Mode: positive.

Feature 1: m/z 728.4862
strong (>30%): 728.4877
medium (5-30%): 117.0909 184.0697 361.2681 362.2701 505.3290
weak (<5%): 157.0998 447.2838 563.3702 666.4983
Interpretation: Best ion formula, uncertain: C39H71NO9P+. Class: Glycerophospholipids. Estimated probability 0.74. RT 9.8 min.
Peak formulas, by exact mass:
- 117.0909 = C6H13O2+
- 157.0998 = C12H13+
- 362.2701 = C22H36NO3+
- 447.2838 = C23H44O6P+
- 505.3290 = C26H50O7P+
- 728.4877 = C39H71NO9P+ precursor

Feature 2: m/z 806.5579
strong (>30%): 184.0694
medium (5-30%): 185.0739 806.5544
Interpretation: Ion formula C46H79NO8P+; adduct and structure open. The selected precursor is its M+2 isotope peak. RT 10.0 min.

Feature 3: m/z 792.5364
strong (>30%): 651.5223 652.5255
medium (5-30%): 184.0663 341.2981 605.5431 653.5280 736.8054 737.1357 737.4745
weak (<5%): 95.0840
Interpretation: Likely the lipid PE 36:2;O3 (C41H78NO11P, [M+H]+). Estimated probability 0.77. RT 10.2 min.
Peak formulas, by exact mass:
- 651.5223 = C39H71O7+

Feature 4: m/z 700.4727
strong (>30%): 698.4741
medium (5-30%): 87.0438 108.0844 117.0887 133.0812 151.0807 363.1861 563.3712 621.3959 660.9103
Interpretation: Low-mass fragments fit 87.0438 C4H7O2+. RT 10.8 min.

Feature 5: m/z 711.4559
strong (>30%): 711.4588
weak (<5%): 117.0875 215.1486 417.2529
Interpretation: Best ion formula, uncertain: C39H69KNaO7+. This ion alone may not settle the call. RT 11.4 min.

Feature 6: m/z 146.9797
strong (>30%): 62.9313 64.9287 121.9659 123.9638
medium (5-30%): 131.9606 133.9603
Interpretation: Likely inorganic or metal-containing ion. Estimated probability 0.80. RT 13.1 min.

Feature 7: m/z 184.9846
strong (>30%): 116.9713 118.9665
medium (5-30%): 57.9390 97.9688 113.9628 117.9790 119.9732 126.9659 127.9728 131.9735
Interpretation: Likely inorganic or metal-containing ion. Estimated probability 0.80. RT 13.2 min.

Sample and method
Source given for the study: food metagenome
Acquired on: maXis
Method: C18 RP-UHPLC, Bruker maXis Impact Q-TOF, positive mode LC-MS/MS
Material: food and beverage
Extract: ethanol
Data set: Global Foodomics dataset 3500
